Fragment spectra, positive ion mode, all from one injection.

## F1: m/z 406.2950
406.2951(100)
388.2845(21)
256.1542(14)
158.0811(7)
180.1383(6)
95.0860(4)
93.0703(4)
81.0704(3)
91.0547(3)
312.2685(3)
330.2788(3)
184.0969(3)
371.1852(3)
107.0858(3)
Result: Likely formula C24H39NO4 ([M+H]+, ion C24H40NO4+). Confidence 0.78. tR 430 s.
Fragment ions: 81.0704 C6H9+; 91.0547 C7H7+; 93.0703 C7H9+; 95.0860 C7H11+; 107.0858 C8H11+; 158.0811 C7H12NO3+; 180.1383 C11H18NO+; 184.0969 C9H14NO3+; 256.1542 C13H22NO4+ loss of C11H18; 312.2685 C22H34N+ loss of C2H6O4; 388.2845 C24H38NO3+ loss of H2O; 406.2951 C24H40NO4+ precursor

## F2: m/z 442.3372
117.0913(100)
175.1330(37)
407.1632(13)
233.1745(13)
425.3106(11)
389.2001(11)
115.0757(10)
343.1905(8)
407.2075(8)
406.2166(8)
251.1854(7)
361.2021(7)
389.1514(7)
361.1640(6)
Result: Tentatively PPG (7), CC(O)COC(C)COC(C)COC(C)COC(C)COC(C)COC(C)CO (C21H44O8, [M+NH4]+). Confidence 0.68. tR 423 s.
Fragment ions: 115.0757 C6H11O2+; 117.0913 C6H13O2+; 175.1330 C9H19O3+; 233.1745 C12H25O4+; 251.1854 C12H27O5+ loss of C9H21NO3
Structure candidates for C21H44O8 [M+NH4]+, most likely first: PPG (7), CC(O)COC(C)COC(C)COC(C)COC(C)COC(C)COC(C)CO: 0.68; CC(O)COCC(C)OCC(C)OCC(C)OCC(C)OCC(C)OCC(C)O: 0.04; not listed: 0.28

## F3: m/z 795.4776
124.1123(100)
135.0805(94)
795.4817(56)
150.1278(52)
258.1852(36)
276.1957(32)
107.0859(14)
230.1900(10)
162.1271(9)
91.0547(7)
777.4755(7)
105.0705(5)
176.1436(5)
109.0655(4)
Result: Low-mass fragments fit 150.1278 C10H16N+, 135.0805 C9H11O+, 124.1123 C8H14N+, 107.0859 C8H11+, 91.0547 C7H7+. No formula scored well. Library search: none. tR 425 s.

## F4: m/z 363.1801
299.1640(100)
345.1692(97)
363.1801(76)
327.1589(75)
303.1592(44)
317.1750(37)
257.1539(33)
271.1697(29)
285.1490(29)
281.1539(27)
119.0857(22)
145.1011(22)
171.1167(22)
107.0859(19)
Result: Likely formula C20H26O6 ([M+H]+, ion C20H27O6+). Confidence 0.93. tR 429 s.
Fragment ions: 107.0859 C8H11+; 119.0857 C9H11+; 171.1167 C13H15+ loss of C7H12O6; 257.1539 C17H21O2+ loss of C3H6O4; 271.1697 C18H23O2+ loss of C2H4O4; 281.1539 C19H21O2+ loss of CH6O4; 285.1490 C18H21O3+ loss of C2H6O3; 303.1592 C18H23O4+ loss of C2H4O2; 317.1750 C19H25O4+ loss of CH2O2; 363.1801 C20H27O6+ precursor

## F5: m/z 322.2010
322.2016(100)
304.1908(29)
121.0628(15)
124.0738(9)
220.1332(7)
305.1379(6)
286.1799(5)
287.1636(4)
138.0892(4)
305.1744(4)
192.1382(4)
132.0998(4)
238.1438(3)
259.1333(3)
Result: Ion formula C18H28NO4+; adduct and structure open. tR 423 s.

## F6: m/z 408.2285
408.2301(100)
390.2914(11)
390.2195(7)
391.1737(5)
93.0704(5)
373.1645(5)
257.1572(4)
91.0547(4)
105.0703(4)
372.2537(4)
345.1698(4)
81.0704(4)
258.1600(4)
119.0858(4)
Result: Neutral losses: H2O to 390.2195, HCl to 372.2537. Low-mass fragments fit 119.0858 C9H11+, 105.0703 C8H9+, 93.0704 C7H9+, 91.0547 C7H7+, 81.0704 C6H9+. Often a marker: 91.0547 (benzyl or tropylium); isomers are possible. No formula scored well. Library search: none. tR 427 s.

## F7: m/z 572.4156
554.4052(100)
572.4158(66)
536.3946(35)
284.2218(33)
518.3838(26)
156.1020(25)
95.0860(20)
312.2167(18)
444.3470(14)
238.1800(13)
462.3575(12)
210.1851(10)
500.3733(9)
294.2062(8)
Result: Likely formula C31H57NO8 ([M+H]+, ion C31H58NO8+). Confidence 0.80. tR 426 s.
Fragment ions: 95.0860 C7H11+; 156.1020 C8H14NO2+; 210.1851 C13H24NO+; 238.1800 C14H24NO2+; 500.3733 C31H50NO4+ loss of H8O4; 536.3946 C31H54NO6+ loss of 2 H2O; 554.4052 C31H56NO7+ loss of H2O; 572.4158 C31H58NO8+ precursor

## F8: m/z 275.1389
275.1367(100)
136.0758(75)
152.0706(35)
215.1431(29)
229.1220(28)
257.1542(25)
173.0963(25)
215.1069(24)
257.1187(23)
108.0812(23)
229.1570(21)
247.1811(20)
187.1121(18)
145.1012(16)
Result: Candidate ion formulas, none certain: C15H19N2O3+ (66% of fragment height). Top candidate: [M+H]+ of C15H18N2O3. Under C15H19N2O3+: fragments: 215.1069 C14H15O2+, 187.1121 C13H15O+, 173.0963 C12H13O+, 152.0706 C8H10NO2+, 136.0758 C8H10NO+, 108.0812 C7H10N+. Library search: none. tR 427 s.

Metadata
Source given for the study: environmental samples
Instrument: Q Exactive
Preparation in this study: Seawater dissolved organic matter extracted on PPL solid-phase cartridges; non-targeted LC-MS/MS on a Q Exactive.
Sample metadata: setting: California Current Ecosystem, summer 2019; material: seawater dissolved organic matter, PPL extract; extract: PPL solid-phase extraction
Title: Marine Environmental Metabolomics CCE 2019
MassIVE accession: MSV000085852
